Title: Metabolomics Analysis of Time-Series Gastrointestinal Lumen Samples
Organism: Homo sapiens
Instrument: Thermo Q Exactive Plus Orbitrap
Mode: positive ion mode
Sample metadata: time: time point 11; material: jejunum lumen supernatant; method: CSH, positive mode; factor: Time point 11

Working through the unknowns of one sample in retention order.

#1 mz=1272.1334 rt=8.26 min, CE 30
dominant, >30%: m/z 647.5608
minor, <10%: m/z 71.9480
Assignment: Ion formula C78H152NaO10+; adduct and structure open. Another ion of the same compound would help confirm this. Some main peaks are unassigned, so the spectrum may be mixed.

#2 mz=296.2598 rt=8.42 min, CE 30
dominant, >30%: m/z 279.2339, 296.2588 [precursor], 127.1125 [C8H15O+ loss of C10H19NO]
intermediate, 10-30%: m/z 109.1014 [C8H13+ loss of C10H21NO2], 81.0701 [C6H9+], 153.1280 [C10H17O+ loss of C8H17NO], 135.1172 [C10H15+ loss of C8H19NO2], 95.0856 [C7H11+], 141.1280 [C9H17O+ loss of C9H17NO], 90.9771, 121.1015 [C9H13+ loss of C9H21NO2], 261.2219 [C18H29O+ loss of H2O + NH3], 107.0859 [C8H11+ loss of C10H23NO2], 123.1174 [C9H15+ loss of C9H19NO2]
Assignment: Ion formula C18H34NO2+; adduct and structure open.

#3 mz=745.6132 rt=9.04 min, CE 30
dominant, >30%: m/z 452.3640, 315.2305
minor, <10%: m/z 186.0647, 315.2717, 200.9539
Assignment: Candidate ion formulas, none certain: C48H82NaO4+, score 0.10.

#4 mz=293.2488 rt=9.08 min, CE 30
dominant, >30%: m/z 95.0859 [C7H11+ loss of C12H22O2], 81.0702 [C6H9+], 109.1016 [C8H13+ loss of C11H20O2], 293.2495 [precursor]
intermediate, 10-30%: m/z 123.1172 [C9H15+ loss of C10H18O2], 137.1329 [C10H17+ loss of C9H16O2], 261.2228 [C18H29O+ loss of CH4O], 173.1332, 135.1174 [C10H15+ loss of C9H18O2], 243.2120 [C18H27+ loss of CH6O2], 93.0704 [C7H9+], 121.1017 [C9H13+ loss of C10H20O2], 107.0861 [C8H11+ loss of C11H22O2]
minor, <10%: m/z 83.0859 [C6H11+]
Assignment: A weak lead: FA 18:3 methyl ester, C19H32O2, [M+H]+.

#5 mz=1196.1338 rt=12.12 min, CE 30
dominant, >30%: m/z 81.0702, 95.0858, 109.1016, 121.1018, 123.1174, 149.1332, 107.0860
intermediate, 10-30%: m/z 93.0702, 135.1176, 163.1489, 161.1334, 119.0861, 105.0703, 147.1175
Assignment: Low-mass fragments fit 163.1489 C12H19+, 161.1334 C12H17+, 149.1332 C11H17+, 147.1175 C11H15+, 135.1176 C10H15+, 123.1174 C9H15+, 121.1018 C9H13+, 119.0861 C9H11+, 109.1016 C8H13+, 107.0860 C8H11+, 105.0703 C8H9+, 95.0858 C7H11+, 93.0702 C7H9+, 81.0702 C6H9+.
